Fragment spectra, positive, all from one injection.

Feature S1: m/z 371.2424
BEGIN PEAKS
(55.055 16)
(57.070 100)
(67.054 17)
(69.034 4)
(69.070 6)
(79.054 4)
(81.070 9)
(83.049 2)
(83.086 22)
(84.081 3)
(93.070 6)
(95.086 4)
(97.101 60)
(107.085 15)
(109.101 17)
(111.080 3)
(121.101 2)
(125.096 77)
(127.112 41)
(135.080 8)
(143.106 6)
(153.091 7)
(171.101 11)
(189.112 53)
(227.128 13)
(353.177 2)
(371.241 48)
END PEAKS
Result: Ion formula probably C20H35O6+. Estimated probability 0.88. It comes off at 5.9 min.
Assigned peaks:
  371.241 C20H35O6+ precursor
  227.128 C12H19O4+
  189.112 C9H17O4+
  171.101 C9H15O3+
  153.091 C9H13O2+
  143.106 C8H15O2+
  135.080 C9H11O+
  127.112 C8H15O+
  125.096 C8H13O+
  109.101 C8H13+
  107.085 C8H11+
  97.101 C7H13+
  93.070 C7H9+
  83.086 C6H11+
  81.070 C6H9+
  79.054 C6H7+
  69.070 C5H9+
  67.054 C5H7+
  57.070 C4H9+
  55.055 C4H7+

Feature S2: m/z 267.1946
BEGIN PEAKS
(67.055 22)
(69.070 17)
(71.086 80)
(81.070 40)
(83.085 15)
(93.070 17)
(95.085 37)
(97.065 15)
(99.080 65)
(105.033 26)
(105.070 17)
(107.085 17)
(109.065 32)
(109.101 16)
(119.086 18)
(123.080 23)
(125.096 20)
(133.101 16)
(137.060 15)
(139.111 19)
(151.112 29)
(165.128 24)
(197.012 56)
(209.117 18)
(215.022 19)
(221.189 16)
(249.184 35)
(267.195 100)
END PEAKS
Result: Tentatively the lipid FA 16:3;O (C16H26O3, [M+H]+). Estimated probability 0.68. It comes off at 5.9 min.
Assigned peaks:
  267.195 C16H27O3+ precursor
  249.184 C16H25O2+ (loss of H2O)
  221.189 C15H25O+ (loss of CH2O2)
  209.117 C12H17O3+ (loss of C4H10)
  165.128 C11H17O+
  151.112 C10H15O+
  139.111 C9H15O+
  137.060 C8H9O2+
  133.101 C10H13+
  125.096 C8H13O+
  123.080 C8H11O+
  119.086 C9H11+
  109.101 C8H13+
  109.065 C7H9O+
  107.085 C8H11+
  105.070 C8H9+
  105.033 C7H5O+
  99.080 C6H11O+
  97.065 C6H9O+
  95.085 C7H11+
  93.070 C7H9+
  83.085 C6H11+
  81.070 C6H9+
  71.086 C5H11+
  69.070 C5H9+
  67.055 C5H7+

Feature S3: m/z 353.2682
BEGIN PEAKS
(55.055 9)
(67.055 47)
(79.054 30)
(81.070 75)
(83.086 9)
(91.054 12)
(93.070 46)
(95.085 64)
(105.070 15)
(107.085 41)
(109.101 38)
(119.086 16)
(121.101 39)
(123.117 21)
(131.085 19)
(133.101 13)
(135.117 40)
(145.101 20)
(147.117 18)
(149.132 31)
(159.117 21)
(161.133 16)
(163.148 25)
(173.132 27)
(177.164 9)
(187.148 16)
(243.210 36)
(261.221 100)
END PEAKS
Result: Tentatively the lipid MG 18:3 (C21H36O4, [M+H]+). Estimated probability 0.57. It comes off at 5.9 min.
Assigned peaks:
  261.221 C18H29O+ (loss of C3H8O3)
  243.210 C18H27+
  187.148 C14H19+
  177.164 C13H21+
  173.132 C13H17+
  163.148 C12H19+
  161.133 C12H17+
  159.117 C12H15+
  149.132 C11H17+
  147.117 C11H15+
  145.101 C11H13+
  135.117 C10H15+
  133.101 C10H13+
  131.085 C10H11+
  123.117 C9H15+
  121.101 C9H13+
  119.086 C9H11+
  109.101 C8H13+
  107.085 C8H11+
  105.070 C8H9+
  95.085 C7H11+
  93.070 C7H9+
  91.054 C7H7+
  83.086 C6H11+
  81.070 C6H9+
  79.054 C6H7+
  67.055 C5H7+
  55.055 C4H7+

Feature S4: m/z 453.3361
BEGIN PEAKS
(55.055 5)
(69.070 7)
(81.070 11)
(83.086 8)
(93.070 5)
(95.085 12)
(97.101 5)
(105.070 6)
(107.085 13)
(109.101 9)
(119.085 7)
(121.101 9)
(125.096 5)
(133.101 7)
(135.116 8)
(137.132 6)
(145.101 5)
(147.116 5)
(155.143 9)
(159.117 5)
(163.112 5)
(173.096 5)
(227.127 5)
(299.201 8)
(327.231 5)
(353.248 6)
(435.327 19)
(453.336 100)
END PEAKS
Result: Composition C30H45O3+; not identified further. Estimated probability 1.00. It comes off at 5.9 min.
Assigned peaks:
  453.336 C30H45O3+ precursor
  353.248 C24H33O2+
  327.231 C22H31O2+
  299.201 C20H27O2+
  173.096 C12H13O+
  163.112 C11H15O+
  159.117 C12H15+
  155.143 C10H19O+
  147.116 C11H15+
  145.101 C11H13+
  137.132 C10H17+
  135.116 C10H15+
  133.101 C10H13+
  125.096 C8H13O+
  121.101 C9H13+
  119.085 C9H11+
  109.101 C8H13+
  107.085 C8H11+
  105.070 C8H9+
  97.101 C7H13+
  95.085 C7H11+
  93.070 C7H9+
  83.086 C6H11+
  81.070 C6H9+
  69.070 C5H9+
  55.055 C4H7+

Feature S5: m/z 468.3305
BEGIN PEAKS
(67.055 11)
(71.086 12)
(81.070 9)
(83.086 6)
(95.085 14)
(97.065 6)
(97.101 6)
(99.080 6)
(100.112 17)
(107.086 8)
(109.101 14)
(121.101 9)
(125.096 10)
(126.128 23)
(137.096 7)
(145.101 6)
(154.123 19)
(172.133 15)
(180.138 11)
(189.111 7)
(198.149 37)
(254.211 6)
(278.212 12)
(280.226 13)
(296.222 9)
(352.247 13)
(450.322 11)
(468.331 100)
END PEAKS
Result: Ion formula probably C26H46NO6+. Estimated probability 0.81. It comes off at 5.9 min.
Assigned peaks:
  468.331 C26H46NO6+ precursor
  450.322 C26H44NO5+ (loss of H2O)
  352.247 C20H34NO4+
  296.222 C17H30NO3+
  280.226 C17H30NO2+
  278.212 C17H28NO2+
  254.211 C15H28NO2+
  198.149 C11H20NO2+
  189.111 C9H17O4+
  180.138 C11H18NO+
  172.133 C9H18NO2+
  154.123 C9H16NO+
  145.101 C11H13+
  137.096 C9H13O+
  126.128 C8H16N+
  125.096 C8H13O+
  121.101 C9H13+
  109.101 C8H13+
  107.086 C8H11+
  100.112 C6H14N+
  99.080 C6H11O+
  97.101 C7H13+
  97.065 C6H9O+
  95.085 C7H11+
  83.086 C6H11+
  81.070 C6H9+
  71.086 C5H11+
  67.055 C5H7+

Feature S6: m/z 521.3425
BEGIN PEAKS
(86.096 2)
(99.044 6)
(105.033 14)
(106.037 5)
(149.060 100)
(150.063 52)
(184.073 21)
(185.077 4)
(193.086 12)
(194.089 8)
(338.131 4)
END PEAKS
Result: Likely formula C26H50NO7P ([M+H]+, ion C26H51NO7P+). Class: Glycerophospholipids. What was isolated is the M+1 isotope of that ion. Estimated probability 0.79. It comes off at 6.0 min.

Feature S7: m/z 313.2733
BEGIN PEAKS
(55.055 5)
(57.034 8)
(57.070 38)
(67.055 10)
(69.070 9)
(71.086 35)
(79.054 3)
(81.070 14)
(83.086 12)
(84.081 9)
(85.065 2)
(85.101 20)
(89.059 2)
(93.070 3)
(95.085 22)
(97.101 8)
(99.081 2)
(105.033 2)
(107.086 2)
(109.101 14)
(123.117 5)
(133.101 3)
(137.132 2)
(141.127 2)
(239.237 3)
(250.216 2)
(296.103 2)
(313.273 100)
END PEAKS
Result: Small ions: 141.127 C9H17O+, 137.132 C10H17+, 123.117 C9H15+, 109.101 C8H13+, 107.086 C8H11+, 99.081 C6H11O+, 97.101 C7H13+, 95.085 C7H11+, 93.070 C7H9+, 89.059 C4H9O2+, 85.101 C6H13+, 84.081 C5H10N+, 83.086 C6H11+, 81.070 C6H9+, 79.054 C6H7+, 71.086 C5H11+, 69.070 C5H9+, 67.055 C5H7+, 57.034 C3H5O+, 55.055 C4H7+. Commonly read as 84.081 (lysine or pipecolate immonium), though other structures fit. It comes off at 6.0 min.

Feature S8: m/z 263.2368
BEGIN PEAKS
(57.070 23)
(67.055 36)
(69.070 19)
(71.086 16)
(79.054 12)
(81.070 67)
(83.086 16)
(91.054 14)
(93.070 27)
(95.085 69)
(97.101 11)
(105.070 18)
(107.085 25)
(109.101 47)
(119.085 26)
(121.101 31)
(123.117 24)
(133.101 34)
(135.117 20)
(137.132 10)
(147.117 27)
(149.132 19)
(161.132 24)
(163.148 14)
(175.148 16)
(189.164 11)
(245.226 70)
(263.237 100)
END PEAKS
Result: Composition C18H31O+; not identified further. Class: Fatty Acyls. Estimated probability 1.00. It comes off at 6.0 min.
Assigned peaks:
  263.237 C18H31O+ precursor
  245.226 C18H29+ (loss of H2O)
  189.164 C14H21+ (loss of C4H10O)
  175.148 C13H19+ (loss of C5H12O)
  163.148 C12H19+
  161.132 C12H17+
  149.132 C11H17+
  147.117 C11H15+
  137.132 C10H17+
  135.117 C10H15+
  133.101 C10H13+
  123.117 C9H15+
  121.101 C9H13+
  119.085 C9H11+
  109.101 C8H13+
  107.085 C8H11+
  105.070 C8H9+
  97.101 C7H13+
  95.085 C7H11+
  93.070 C7H9+
  91.054 C7H7+
  83.086 C6H11+
  81.070 C6H9+
  79.054 C6H7+
  71.086 C5H11+
  69.070 C5H9+
  67.055 C5H7+
  57.070 C4H9+

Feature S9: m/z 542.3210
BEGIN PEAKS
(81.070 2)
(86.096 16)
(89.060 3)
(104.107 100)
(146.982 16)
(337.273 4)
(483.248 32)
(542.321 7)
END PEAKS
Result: Likely formula C26H50NO7P ([M+Na]+, ion C26H50NNaO7P+). Class: Glycerophospholipids. Estimated probability 0.96. It comes off at 6.1 min.
Assigned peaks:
  542.321 C26H50NNaO7P+ precursor
  483.248 C23H41NaO7P+ (loss of C3H9N)
  146.982 C2H5NaO4P+
  104.107 C5H14NO+
  86.096 C5H12N+

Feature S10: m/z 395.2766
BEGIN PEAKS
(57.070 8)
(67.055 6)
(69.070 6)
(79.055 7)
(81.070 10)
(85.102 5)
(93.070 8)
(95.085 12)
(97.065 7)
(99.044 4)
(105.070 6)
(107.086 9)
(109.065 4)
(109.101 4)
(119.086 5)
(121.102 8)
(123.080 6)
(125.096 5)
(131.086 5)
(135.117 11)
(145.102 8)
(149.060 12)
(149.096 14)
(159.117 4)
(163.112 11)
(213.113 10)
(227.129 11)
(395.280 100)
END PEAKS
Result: Small ions: 149.096 C10H13O+, 145.102 C11H13+, 135.117 C10H15+, 131.086 C10H11+, 125.096 C8H13O+, 123.080 C8H11O+, 119.086 C9H11+, 109.101 C8H13+, 107.086 C8H11+, 105.070 C8H9+, 99.044 C5H7O2+, 97.065 C6H9O+, 95.085 C7H11+, 93.070 C7H9+, 85.102 C6H13+, 81.070 C6H9+, 79.055 C6H7+, 69.070 C5H9+. It comes off at 6.1 min.

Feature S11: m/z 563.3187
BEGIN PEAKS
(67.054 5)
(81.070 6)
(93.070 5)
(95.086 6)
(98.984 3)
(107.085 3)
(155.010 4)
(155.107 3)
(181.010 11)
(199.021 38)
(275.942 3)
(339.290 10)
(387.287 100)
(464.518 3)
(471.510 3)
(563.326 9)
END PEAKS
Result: Ion formula probably C29H48NaO9+. Estimated probability 0.78. It comes off at 6.1 min.
Assigned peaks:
  387.287 C23H40NaO3+
  339.290 C21H39O3+
  199.021 C6H8NaO6+
  181.010 C6H6NaO5+
  95.086 C7H11+
  93.070 C7H9+
  81.070 C6H9+
  67.054 C5H7+

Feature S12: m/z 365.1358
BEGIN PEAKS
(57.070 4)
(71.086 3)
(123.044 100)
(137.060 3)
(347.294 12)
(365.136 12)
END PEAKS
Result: Likely formula C20H22O5 ([M+Na]+, ion C20H22NaO5+). A better scan would help confirm this. Estimated probability 0.78. It comes off at 6.1 min.
Assigned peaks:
  365.136 C20H22NaO5+ precursor
  123.044 C7H7O2+

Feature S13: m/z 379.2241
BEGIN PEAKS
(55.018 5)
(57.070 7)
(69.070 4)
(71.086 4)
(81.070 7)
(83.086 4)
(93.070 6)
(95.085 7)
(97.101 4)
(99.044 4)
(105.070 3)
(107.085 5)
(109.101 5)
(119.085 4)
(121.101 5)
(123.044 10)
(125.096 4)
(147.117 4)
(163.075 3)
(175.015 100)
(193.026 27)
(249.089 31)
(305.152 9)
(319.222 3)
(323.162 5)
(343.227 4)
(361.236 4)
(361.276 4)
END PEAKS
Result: Ion formula probably C23H32NaO3+. Another ion of the same compound would help confirm this. Estimated probability 0.78. It comes off at 6.2 min.
Assigned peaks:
  323.162 C19H24NaO3+ (loss of C4H8)
  305.152 C19H22NaO2+ (loss of C4H10O)
  249.089 C15H14NaO2+
  193.026 C11H6NaO2+
  147.117 C11H15+
  125.096 C8H13O+
  123.044 C7H7O2+
  121.101 C9H13+
  109.101 C8H13+
  107.085 C8H11+
  95.085 C7H11+
  93.070 C7H9+
  83.086 C6H11+
  81.070 C6H9+
  57.070 C4H9+
  55.018 C3H3O+

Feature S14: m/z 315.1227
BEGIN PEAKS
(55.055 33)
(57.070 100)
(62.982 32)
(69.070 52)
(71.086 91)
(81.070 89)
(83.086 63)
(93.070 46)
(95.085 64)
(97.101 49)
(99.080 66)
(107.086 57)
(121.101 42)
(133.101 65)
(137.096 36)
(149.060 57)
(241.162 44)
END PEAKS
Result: Ion formula probably C18H19O5+. A better scan would help confirm this. Estimated probability 0.73. It comes off at 6.2 min.
Assigned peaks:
  149.060 C9H9O2+
  137.096 C9H13O+
  133.101 C10H13+
  121.101 C9H13+
  107.086 C8H11+
  99.080 C6H11O+
  97.101 C7H13+
  95.085 C7H11+
  93.070 C7H9+
  83.086 C6H11+
  81.070 C6H9+
  71.086 C5H11+
  69.070 C5H9+
  57.070 C4H9+
  55.055 C4H7+

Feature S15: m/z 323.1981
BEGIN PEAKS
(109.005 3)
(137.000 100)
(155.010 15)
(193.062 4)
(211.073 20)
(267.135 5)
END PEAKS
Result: [M+H]+ of C15H31O5P, probably butyl 3-dibutoxyphosphorylpropanoate, CCCCOC(=O)CCP(=O)(OCCCC)OCCCC. Class: Organic phosphonic acids and derivatives. Estimated probability 0.73. It comes off at 6.2 min.
Possible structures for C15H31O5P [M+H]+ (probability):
  butyl 3-dibutoxyphosphorylpropanoate, CCCCOC(=O)CCP(=O)(OCCCC)OCCCC 0.73
  not listed 0.27
Assigned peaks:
  267.135 C11H24O5P+ (loss of C4H8)
  211.073 C7H16O5P+
  155.010 C3H8O5P+
  137.000 C3H6O4P+

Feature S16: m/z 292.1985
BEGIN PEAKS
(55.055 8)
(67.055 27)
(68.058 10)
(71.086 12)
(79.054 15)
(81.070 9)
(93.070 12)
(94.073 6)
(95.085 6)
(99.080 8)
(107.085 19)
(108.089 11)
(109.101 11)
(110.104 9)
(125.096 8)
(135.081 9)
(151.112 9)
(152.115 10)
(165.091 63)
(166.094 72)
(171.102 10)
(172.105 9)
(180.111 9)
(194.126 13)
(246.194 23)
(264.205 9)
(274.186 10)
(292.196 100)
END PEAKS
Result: Composition C18H27O3+; not identified further. What was isolated is the M+1 isotope of that ion. Estimated probability 0.96. It comes off at 6.2 min.

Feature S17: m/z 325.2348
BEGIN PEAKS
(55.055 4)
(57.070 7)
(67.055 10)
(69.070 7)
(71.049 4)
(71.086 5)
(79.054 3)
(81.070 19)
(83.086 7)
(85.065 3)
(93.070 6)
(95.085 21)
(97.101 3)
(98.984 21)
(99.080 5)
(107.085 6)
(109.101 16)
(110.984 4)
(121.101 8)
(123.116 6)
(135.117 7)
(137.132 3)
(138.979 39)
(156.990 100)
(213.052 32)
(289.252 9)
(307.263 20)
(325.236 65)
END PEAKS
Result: Ion formula probably C17H34NaO4+. It comes off at 6.3 min.

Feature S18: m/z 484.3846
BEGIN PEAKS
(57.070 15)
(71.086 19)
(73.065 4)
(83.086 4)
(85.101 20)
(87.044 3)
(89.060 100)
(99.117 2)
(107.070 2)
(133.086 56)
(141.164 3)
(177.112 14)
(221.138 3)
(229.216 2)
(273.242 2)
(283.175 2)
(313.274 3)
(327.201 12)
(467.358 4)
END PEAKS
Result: Tentatively CCCCCCCCCCOCCOCCOCCOCCOCCOCCOCCO or a related isomer (C24H50O8, [M+NH4]+). Class: Organooxygen compounds. Estimated probability 0.68. It comes off at 6.3 min.
Possible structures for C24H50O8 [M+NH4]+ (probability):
  CCCCCCCCCCOCCOCCOCCOCCOCCOCCOCCO 0.68
  not listed 0.32
Assigned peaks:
  467.358 C24H51O8+ (loss of NH3)
  327.201 C14H31O8+
  177.112 C8H17O4+
  133.086 C6H13O3+
  89.060 C4H9O2+
  85.101 C6H13+
  71.086 C5H11+
  57.070 C4H9+

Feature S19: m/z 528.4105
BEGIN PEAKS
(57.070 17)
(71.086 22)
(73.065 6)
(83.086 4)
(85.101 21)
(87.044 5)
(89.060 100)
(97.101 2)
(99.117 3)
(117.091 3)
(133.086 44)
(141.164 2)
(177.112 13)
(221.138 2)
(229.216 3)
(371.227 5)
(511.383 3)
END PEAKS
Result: [M+NH4]+ of C26H54O9; probably CCCCCCCCCCOCCOCCOCCOCCOCCOCCOCCOCCO or a near isomer. Class: Organooxygen compounds. Estimated probability 0.71. It comes off at 6.3 min.
Possible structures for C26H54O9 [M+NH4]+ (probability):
  CCCCCCCCCCOCCOCCOCCOCCOCCOCCOCCOCCO 0.71
  not listed 0.29
Assigned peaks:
  371.227 C16H35O9+
  177.112 C8H17O4+
  133.086 C6H13O3+
  89.060 C4H9O2+
  87.044 C4H7O2+
  85.101 C6H13+
  73.065 C4H9O+
  71.086 C5H11+
  57.070 C4H9+

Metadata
Source given for the study: environmental samples
MS platform: Q Exactive
Preparation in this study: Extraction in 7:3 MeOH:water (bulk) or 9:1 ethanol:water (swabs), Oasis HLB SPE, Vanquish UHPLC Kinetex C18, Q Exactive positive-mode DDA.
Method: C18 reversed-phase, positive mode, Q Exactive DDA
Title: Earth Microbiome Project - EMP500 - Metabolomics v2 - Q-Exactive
